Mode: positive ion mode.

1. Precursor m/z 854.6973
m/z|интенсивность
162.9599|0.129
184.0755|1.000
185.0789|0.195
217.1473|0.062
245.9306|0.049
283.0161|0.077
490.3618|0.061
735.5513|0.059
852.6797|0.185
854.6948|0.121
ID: Ion C50H97NO7P+, likely [M+H]+ of C50H96NO7P; structure open. Confidence 0.77. RT 654 s.
Assigned peaks: 854.6948 C50H97NO7P+ precursor; 490.3618 C26H53NO5P+

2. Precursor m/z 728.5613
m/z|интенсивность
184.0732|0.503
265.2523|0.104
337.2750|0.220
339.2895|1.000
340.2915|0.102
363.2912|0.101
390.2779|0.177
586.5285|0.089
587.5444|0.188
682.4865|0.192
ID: Ion formula C41H79NO7P+; adduct and structure open. A better scan would help confirm this. Confidence 0.97. RT 699 s.
Assigned peaks: 586.5285 C35H73NO3P+; 390.2779 C27H36NO+; 363.2912 C26H37N+•; 339.2895 C21H39O3+; 337.2750 C24H35N+•; 265.2523 C18H33O+

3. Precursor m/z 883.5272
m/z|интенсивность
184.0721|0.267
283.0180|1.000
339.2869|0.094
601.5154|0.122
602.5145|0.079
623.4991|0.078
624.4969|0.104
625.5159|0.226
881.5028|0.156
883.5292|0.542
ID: Ion C45H81NaO13P+, likely [M+Na]+ of C45H81O13P; structure open. Confidence 0.74. RT 793 s.
Assigned peaks: 883.5292 C45H81NaO13P+ precursor; 283.0180 C6H13NaO9P+

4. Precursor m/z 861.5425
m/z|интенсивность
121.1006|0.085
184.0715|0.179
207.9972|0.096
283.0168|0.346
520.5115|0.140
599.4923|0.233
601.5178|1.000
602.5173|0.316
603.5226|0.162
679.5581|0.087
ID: Ion formula probably C45H82O13P+. Another ion of the same compound would help confirm this. Confidence 0.52. RT 798 s.
Assigned peaks: 601.5178 C39H69O4+; 121.1006 C9H13+

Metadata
Species: Homo sapiens
MS platform: maXis
Preparation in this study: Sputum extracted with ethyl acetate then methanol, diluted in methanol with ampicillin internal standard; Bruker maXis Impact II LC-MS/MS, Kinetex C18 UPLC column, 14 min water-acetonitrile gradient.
Material: sputum
Clinical group: cystic fibrosis
Method: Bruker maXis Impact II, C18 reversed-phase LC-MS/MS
Extract: ethyl acetate and methanol
Dataset: Longitudinal CF Sputum Samples
